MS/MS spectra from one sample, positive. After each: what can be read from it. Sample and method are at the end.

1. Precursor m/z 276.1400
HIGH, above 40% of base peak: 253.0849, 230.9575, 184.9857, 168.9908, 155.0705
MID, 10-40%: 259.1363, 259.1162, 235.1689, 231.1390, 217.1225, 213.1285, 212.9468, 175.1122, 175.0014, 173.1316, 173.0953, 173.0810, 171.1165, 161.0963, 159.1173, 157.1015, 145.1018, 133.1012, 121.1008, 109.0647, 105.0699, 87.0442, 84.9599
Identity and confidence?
Fragments with one fitting formula: 171.1165 C13H15+, 157.1015 C12H13+, 133.1012 C10H13+, 121.1008 C9H13+, 105.0699 C8H9+. No confident formula. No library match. Elutes at 414 s.

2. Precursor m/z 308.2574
HIGH, above 40% of base peak: 308.2583 [C19H34NO2+ (precursor)], 240.1961 [C14H26NO2+ (loss of C5H8)], 172.1334 [C9H18NO2+ (loss of C10H16)], 104.0706 [C4H10NO2+]
MID, 10-40%: 291.1579, 273.1485, 241.1990, 238.1803 [C14H24NO2+ (loss of C5H10)], 189.1276, 184.1334 [C10H18NO2+ (loss of C9H16)], 170.1177 [C9H16NO2+ (loss of C10H18)], 151.0750 [C9H11O2+ (loss of C10H23N)], 133.1010 [C10H13+ (loss of C9H21NO2)], 121.1013 [C9H13+ (loss of C10H21NO2)], 116.0707 [C5H10NO2+ (loss of C14H24)], 98.0601 [C5H8NO+], 87.0443 [C4H7O2+]
LOW, below 10%: 291.1221, 273.1832, 245.1536, 191.0710, 171.1174, 163.1115 [C11H15O+ (loss of C8H19NO)], 149.0959 [C10H13O+ (loss of C9H21NO)], 135.0806 [C9H11O+ (loss of C10H23NO)], 109.1014 [C8H13+ (loss of C11H21NO2)], 109.0645 [C7H9O+ (loss of C12H25NO)], 95.0491 [C6H7O+]
Best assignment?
Tentative composition C19H34NO2+. (p = 0.88). Elutes at 418 s.

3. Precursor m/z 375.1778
HIGH, above 40% of base peak: 375.1780 [C21H27O6+ (precursor)]
MID, 10-40%: 353.0517
LOW, below 10%: 358.2076, 358.1676, 357.1693 [C21H25O5+ (loss of H2O)], 341.1374 [C20H21O5+ (loss of CH6O)], 335.1834, 335.0452, 329.1750 [C20H25O4+ (loss of CH2O2)], 313.1783 [C20H25O3+ (loss of CH2O3)], 283.1682 [C19H23O2+ (loss of C2H4O4)], 213.1275 [C15H17O+ (loss of C6H10O5)], 199.1119 [C14H15O+ (loss of C7H12O5)], 191.1070 [C12H15O2+ (loss of C9H12O4)], 189.0922 [C12H13O2+ (loss of C9H14O4)], 183.1171 [C14H15+ (loss of C7H12O6)], 173.0963 [C12H13O+], 163.1104, 159.1173 [C12H15+], 145.1018 [C11H13+], 139.0748 [C8H11O2+], 133.1013 [C10H13+], 125.0956 [C8H13O+], 121.1011 [C9H13+], 109.0641 [C7H9O+], 107.0856 [C8H11+], 95.0856 [C7H11+], 95.0495 [C6H7O+]
What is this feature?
C21H27O6+; most likely C21H26O6 as [M+H]+. No structure assigned. A better scan would help confirm this. (p = 0.76). Elutes at 407 s.

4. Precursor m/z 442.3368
HIGH, above 40% of base peak: 175.1332 [C9H19O3+], 117.0910 [C6H13O2+]
MID, 10-40%: 425.3118 [C21H45O8+ (loss of NH3)], 233.1747 [C12H25O4+]
LOW, below 10%: 176.1364, 118.0945, 115.0753 [C6H11O2+], 99.0805 [C6H11O+]
Identity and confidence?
[M+NH4]+ of C21H44O8, probably PPG (7), CC(O)COC(C)COC(C)COC(C)COC(C)COC(C)COC(C)CO. Class: Organooxygen compounds. (p = 0.75). Elutes at 417 s.
Structure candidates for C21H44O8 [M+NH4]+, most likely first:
- 75% PPG (7), CC(O)COC(C)COC(C)COC(C)COC(C)COC(C)COC(C)CO
- 4% CC(O)COCC(C)OCC(C)OCC(C)OCC(C)OCC(C)OCC(C)O
- 21% not listed

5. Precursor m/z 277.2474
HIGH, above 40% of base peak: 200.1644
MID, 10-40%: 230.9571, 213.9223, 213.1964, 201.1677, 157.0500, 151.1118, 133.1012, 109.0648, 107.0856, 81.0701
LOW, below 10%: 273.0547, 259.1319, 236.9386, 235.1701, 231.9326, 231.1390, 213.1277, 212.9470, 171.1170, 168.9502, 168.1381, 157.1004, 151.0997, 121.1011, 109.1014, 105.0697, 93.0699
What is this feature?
No confident formula. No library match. Elutes at 407 s.

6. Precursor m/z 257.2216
HIGH, above 40% of base peak: 234.9511, 212.1648 [C12H22NO2+ (loss of C2H7N)], 195.1379, 149.1326 [C11H17+ (loss of C3H12N2O2)]
MID, 10-40%: 240.1965 [C14H26NO2+ (loss of NH3)], 177.1273, 159.1169, 140.0681, 135.0806 [C9H11O+ (loss of C5H18N2O)], 121.1011 [C9H13+ (loss of C5H16N2O2)], 93.0701 [C7H9+ (loss of C7H20N2O2)], 81.0701 [C6H9+ (loss of C8H20N2O2)]
LOW, below 10%: 213.1682, 198.0409, 196.1421, 179.1067, 163.1127, 141.0039, 133.1016 [C10H13+ (loss of C4H16N2O2)], 123.0802 [C8H11O+ (loss of C6H18N2O)], 110.9974, 109.1015 [C8H13+ (loss of C6H16N2O2)], 108.0886, 107.0854 [C8H11+ (loss of C6H18N2O2)], 97.0649 [C6H9O+ (loss of C8H20N2O)], 95.0853 [C7H11+ (loss of C7H18N2O2)], 89.0598, 84.9602
What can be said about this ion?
Tentative composition C14H29N2O2+. A better scan would help confirm this. (p = 0.88). Elutes at 412 s.
Structure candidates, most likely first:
- 36% tetradecanediamide, NC(=O)CCCCCCCCCCCCC(N)=O as [M+H]+
- 6% 13-cyanotridecanoic acid, N#CCCCCCCCCCCCCC(=O)O as [M+NH4]+
- 58% not listed

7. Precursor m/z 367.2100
HIGH, above 40% of base peak: 367.2110 [C20H31O6+ (precursor)], 101.0597 [C5H9O2+]
MID, 10-40%: 351.1806 [C19H27O6+ (loss of CH4)], 351.1414, 333.1698 [C19H25O5+ (loss of CH6O)], 305.1746 [C18H25O4+ (loss of C2H6O2)], 287.1646 [C18H23O3+ (loss of C2H8O3)], 119.0854 [C9H11+]
LOW, below 10%: 349.1634, 333.1335, 331.1528, 315.1597 [C19H23O4+ (loss of CH8O2)], 313.1776 [C20H25O3+ (loss of 3 H2O)], 303.1598 [C18H23O4+ (loss of C2H8O2)], 289.1417 [C17H21O4+ (loss of C3H10O2)], 277.1444 [C16H21O4+ (loss of C4H10O2)], 245.1532 [C16H21O2+ (loss of C4H10O4)], 243.1369, 201.1276 [C14H17O+ (loss of C6H14O5)], 189.0913 [C12H13O2+ (loss of C8H18O4)], 173.1326 [C13H17+ (loss of C7H14O6)], 173.0961 [C12H13O+ (loss of C8H18O5)], 171.1171 [C13H15+ (loss of C7H16O6)], 161.0954 [C11H13O+], 131.0857 [C10H11+], 123.0803 [C8H11O+], 121.1011 [C9H13+], 81.0702 [C6H9+]
What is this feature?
Tentative composition C20H31O6+. This spectrum alone may not be enough to confirm it. (p = 0.51). Elutes at 416 s.

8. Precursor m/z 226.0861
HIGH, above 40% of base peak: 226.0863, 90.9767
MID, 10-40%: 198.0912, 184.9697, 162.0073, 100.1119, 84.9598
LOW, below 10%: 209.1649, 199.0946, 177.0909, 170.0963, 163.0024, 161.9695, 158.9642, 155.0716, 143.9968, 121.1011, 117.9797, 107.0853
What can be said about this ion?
Tentative composition C14H12NO2+. Some main peaks are unassigned, so the spectrum may be mixed. Elutes at 416 s.

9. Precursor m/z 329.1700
HIGH, above 40% of base peak: 329.1728 [C18H26NaO4+ (precursor)]
MID, 10-40%: 207.1238, 165.1137, 124.0869, 90.9767
LOW, below 10%: 311.1640 [C18H24NaO3+ (loss of H2O)], 296.7538, 289.1388, 283.1702, 265.1419, 220.9350, 217.1226 [C14H17O2+ (loss of C4H9NaO2)], 213.1276 [C15H17O+ (loss of C3H9NaO3)], 211.1095 [C13H16NaO+ (loss of C5H10O3)], 189.1267 [C13H17O+ (loss of C5H9NaO3)], 169.0998, 167.1032 [C8H16NaO2+ (loss of C10H10O2)], 166.0957, 148.0857, 133.1009 [C10H13+ (loss of C8H13NaO4)], 121.1013 [C9H13+], 120.0889, 119.0856 [C9H11+], 109.1011 [C8H13+], 109.0648 [C7H9O+], 107.0859 [C8H11+], 98.9840, 95.0490 [C6H7O+]
Annotation?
Tentative composition C18H26NaO4+. A better scan would help confirm this. (p = 0.53). Elutes at 416 s.

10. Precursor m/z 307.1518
HIGH, above 40% of base peak: 307.1518 [C17H23O5+ (precursor)], 151.0754 [C9H11O2+ (loss of C8H12O3)]
MID, 10-40%: 289.1795, 289.1459, 271.1693, 271.1335 [C17H19O3+ (loss of 2 H2O)], 261.1486 [C16H21O3+ (loss of CH2O2)], 243.1384 [C16H19O2+ (loss of CH2O2 + H2O)], 240.1964, 229.1219 [C15H17O2+ (loss of C2H6O3)], 207.1381 [C13H19O2+ (loss of C4H4O3)], 189.1275 [C13H17O+ (loss of C4H6O4)], 175.1110 [C12H15O+ (loss of C5H8O4)], 161.1324 [C12H17+ (loss of C5H6O5)], 159.1165 [C12H15+ (loss of C5H8O5)], 145.1013 [C11H13+ (loss of C6H10O5)], 133.1011 [C10H13+ (loss of C7H10O5)], 123.0806 [C8H11O+ (loss of C9H12O4)], 121.1014 [C9H13+ (loss of C8H10O5)], 119.0856 [C9H11+ (loss of C8H12O5)], 109.0649 [C7H9O+ (loss of C10H14O4)], 107.0854 [C8H11+], 95.0493 [C6H7O+]
LOW, below 10%: 247.1332 [C15H19O3+ (loss of C2H4O2)], 201.1264 [C14H17O+ (loss of C3H6O4)], 173.0961 [C12H13O+ (loss of C5H10O4)], 131.0854 [C10H11+ (loss of C7H12O5)], 105.0699 [C8H9+]
Which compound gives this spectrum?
C17H23O5+; most likely C17H22O5 as [M+H]+. No structure assigned. (p = 0.74). Elutes at 411 s.
Structure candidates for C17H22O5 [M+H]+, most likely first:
- 9% Tenulin, CC1CC2OC(=O)C3(C)C2C(OC3(C)O)C2(C)C(=O)C=CC12
- 4% Arnicolide A, CC(=O)OC1C2C(CC(C)C3C=CC(=O)C31C)OC(=O)C2C
- 87% not listed

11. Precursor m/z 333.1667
HIGH, above 40% of base peak: 333.1671 [C17H26NaO5+ (precursor)]
MID, 10-40%: 316.1586, 315.1589 [C17H24NaO4+ (loss of H2O)], 287.1633 [C16H24NaO3+ (loss of CH2O2)], 269.1535, 249.1839, 199.1483 [C15H19+ (loss of C2H7NaO5)], 195.1163 [C15H15+ (loss of C2H11NaO5)], 185.1328 [C14H17+ (loss of C3H9NaO5)], 163.1116 [C11H15O+ (loss of C6H11NaO4)], 155.1065 [C9H15O2+ (loss of C8H11NaO3)], 145.1008 [C11H13+ (loss of C6H13NaO5)], 133.1015 [C10H13+], 119.0856 [C9H11+], 107.0854 [C8H11+], 95.0853 [C7H11+]
LOW, below 10%: 315.1244, 217.1217 [C14H17O2+ (loss of C3H9NaO3)], 205.0842 [C10H14NaO3+ (loss of C7H12O2)], 197.1334 [C15H17+ (loss of C2H9NaO5)], 187.1117 [C13H15O+ (loss of C4H11NaO4)], 183.1159 [C14H15+ (loss of C3H11NaO5)], 173.0967 [C12H13O+ (loss of C5H13NaO4)], 157.1015 [C12H13+ (loss of C5H13NaO5)], 123.0805 [C8H11O+], 109.1013 [C8H13+], 109.0648 [C7H9O+], 95.0490 [C6H7O+]
Which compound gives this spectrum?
Tentative composition C17H26NaO5+. (p = 0.90). Elutes at 413 s.

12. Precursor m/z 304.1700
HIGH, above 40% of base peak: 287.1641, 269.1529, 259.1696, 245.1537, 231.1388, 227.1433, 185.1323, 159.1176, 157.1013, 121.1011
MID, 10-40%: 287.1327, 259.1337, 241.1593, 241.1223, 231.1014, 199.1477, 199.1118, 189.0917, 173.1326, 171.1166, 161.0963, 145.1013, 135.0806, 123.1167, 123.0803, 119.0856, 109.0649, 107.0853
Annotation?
Fragments with one fitting formula: 171.1166 C13H15+, 159.1176 C12H15+, 157.1013 C12H13+, 145.1013 C11H13+, 123.1167 C9H15+, 121.1011 C9H13+, 119.0856 C9H11+, 107.0853 C8H11+. No confident formula. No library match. Elutes at 414 s.

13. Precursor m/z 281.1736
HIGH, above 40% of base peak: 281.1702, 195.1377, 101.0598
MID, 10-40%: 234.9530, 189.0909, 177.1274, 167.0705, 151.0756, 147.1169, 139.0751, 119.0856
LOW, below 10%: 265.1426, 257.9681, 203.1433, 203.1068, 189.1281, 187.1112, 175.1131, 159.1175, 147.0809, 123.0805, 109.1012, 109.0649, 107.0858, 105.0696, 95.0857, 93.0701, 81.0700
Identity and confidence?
Ranked ion formulas (unconfirmed): C16H25O4+ (score 0.86, explains 85%). Top candidate: [M+H]+ of C16H24O4. If C16H25O4+: peaks explained: 265.1426 C15H21O4+, 203.1433 C14H19O+, 203.1068 C13H15O2+, 195.1377 C12H19O2+, 189.1281 C13H17O+, 187.1112 C13H15O+, 177.1274 C12H17O+, 175.1131 C12H15O+, 167.0705 C9H11O3+, 159.1175 C12H15+, 151.0756 C9H11O2+, 147.1169 C11H15+, 147.0809 C10H11O+, 139.0751 C8H11O2+, 123.0805 C8H11O+, 119.0856 C9H11+, 109.1012 C8H13+, 109.0649 C7H9O+, 107.0858 C8H11+, 105.0696 C8H9+, 101.0598 C5H9O2+, 95.0857 C7H11+, 93.0701 C7H9+, 81.0700 C6H9+. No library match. Elutes at 411 s.

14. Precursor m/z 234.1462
HIGH, above 40% of base peak: 234.1465 [C12H21NNaO2+ (precursor)]
MID, 10-40%: 210.9505
LOW, below 10%: 228.9611, 217.1225, 217.0855, 203.1072, 189.1277, 189.0909, 179.1066 [C11H15O2+ (loss of CH6NNa)], 177.0899 [C9H14NaO2+ (loss of C3H7N)], 175.1477, 175.1116 [C12H15O+ (loss of H6NNaO)], 175.0753, 170.9575, 161.1326 [C12H17+ (loss of H4NNaO2)], 161.0972 [C11H13O+ (loss of CH8NNaO)], 159.1178 [C12H15+ (loss of H6NNaO2)], 149.0954 [C10H13O+ (loss of C2H8NNaO)], 147.1167 [C11H15+ (loss of CH6NNaO2)], 145.1011 [C11H13+ (loss of CH8NNaO2)], 133.1010 [C10H13+ (loss of C2H8NNaO2)], 131.0855 [C10H11+ (loss of C2H10NNaO2)], 121.1011 [C9H13+ (loss of C3H8NNaO2)], 119.0854 [C9H11+ (loss of C3H10NNaO2)], 105.0699 [C8H9+ (loss of C4H12NNaO2)], 95.0853 [C7H11+ (loss of C5H10NNaO2)], 88.0217, 84.9597
What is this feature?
The ion is C12H21NNaO2+. This ion alone may not settle the call. (p = 0.93). Elutes at 409 s.

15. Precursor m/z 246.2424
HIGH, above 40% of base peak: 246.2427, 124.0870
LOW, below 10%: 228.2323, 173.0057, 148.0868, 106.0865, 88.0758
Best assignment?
The ion is C14H32NO2+. Elutes at 417 s.

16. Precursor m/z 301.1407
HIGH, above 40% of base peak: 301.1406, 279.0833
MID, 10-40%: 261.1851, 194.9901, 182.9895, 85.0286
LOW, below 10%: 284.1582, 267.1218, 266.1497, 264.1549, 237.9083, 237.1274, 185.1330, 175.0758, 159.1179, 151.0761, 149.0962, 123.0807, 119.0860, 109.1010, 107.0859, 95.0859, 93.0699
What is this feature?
Tentative composition C16H22NaO4+. This ion alone may not settle the call. Some main peaks are unassigned, so the spectrum may be mixed. Elutes at 410 s.

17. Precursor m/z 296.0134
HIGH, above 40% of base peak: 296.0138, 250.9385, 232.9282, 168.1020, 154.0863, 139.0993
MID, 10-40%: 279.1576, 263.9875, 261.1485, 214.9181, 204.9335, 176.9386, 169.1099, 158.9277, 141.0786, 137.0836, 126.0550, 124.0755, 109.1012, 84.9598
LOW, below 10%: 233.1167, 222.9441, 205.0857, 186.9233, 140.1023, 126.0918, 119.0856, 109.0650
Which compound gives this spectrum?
Losses from the precursor: CH4O to 263.9875. No confident formula. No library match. Elutes at 411 s.

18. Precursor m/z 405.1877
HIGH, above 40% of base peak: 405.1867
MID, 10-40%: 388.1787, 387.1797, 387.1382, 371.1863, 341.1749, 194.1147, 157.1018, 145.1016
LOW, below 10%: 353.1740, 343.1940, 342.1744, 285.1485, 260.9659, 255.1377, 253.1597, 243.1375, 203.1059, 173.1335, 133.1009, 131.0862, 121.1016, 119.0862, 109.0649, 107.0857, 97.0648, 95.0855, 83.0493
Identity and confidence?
Losses from the precursor: H2O to 387.1797, C6H10O5 to 243.1375. Ranked ion formulas (unconfirmed): C22H29O7+ (score 0.58, explains 86%). Top candidate: [M+H]+ of C22H28O7. If C22H29O7+: peaks explained: 387.1797 C22H27O6+, 341.1749 C21H25O4+, 285.1485 C18H21O3+, 255.1377 C17H19O2+, 253.1597 C18H21O+, 243.1375 C16H19O2+, 203.1059 C13H15O2+, 173.1335 C13H17+, 157.1018 C12H13+, 145.1016 C11H13+, 133.1009 C10H13+, 131.0862 C10H11+, 121.1016 C9H13+, 119.0862 C9H11+, 109.0649 C7H9O+, 107.0857 C8H11+, 97.0648 C6H9O+, 95.0855 C7H11+, 83.0493 C5H7O+. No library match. Elutes at 408 s.

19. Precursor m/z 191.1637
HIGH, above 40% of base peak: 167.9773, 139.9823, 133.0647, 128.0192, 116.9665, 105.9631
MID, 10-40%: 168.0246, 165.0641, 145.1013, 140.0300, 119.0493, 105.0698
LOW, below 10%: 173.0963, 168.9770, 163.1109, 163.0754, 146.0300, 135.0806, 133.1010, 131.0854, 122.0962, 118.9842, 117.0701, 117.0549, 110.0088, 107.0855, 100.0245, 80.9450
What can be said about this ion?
Tentative composition C10H23O3+. A better scan would help confirm this. Some main peaks are unassigned, so the spectrum may be mixed. Elutes at 409 s.

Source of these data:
Source given for the study: environmental samples
Acquired on: Q Exactive
Preparation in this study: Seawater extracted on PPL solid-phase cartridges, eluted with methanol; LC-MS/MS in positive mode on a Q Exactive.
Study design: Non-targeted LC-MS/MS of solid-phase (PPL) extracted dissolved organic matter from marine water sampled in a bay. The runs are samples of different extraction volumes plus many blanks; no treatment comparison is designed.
Method: positive mode
Extract: PPL solid-phase extraction
Material: seawater dissolved organic matter
Title: Marine DOM Hawaii K-Bay Survey
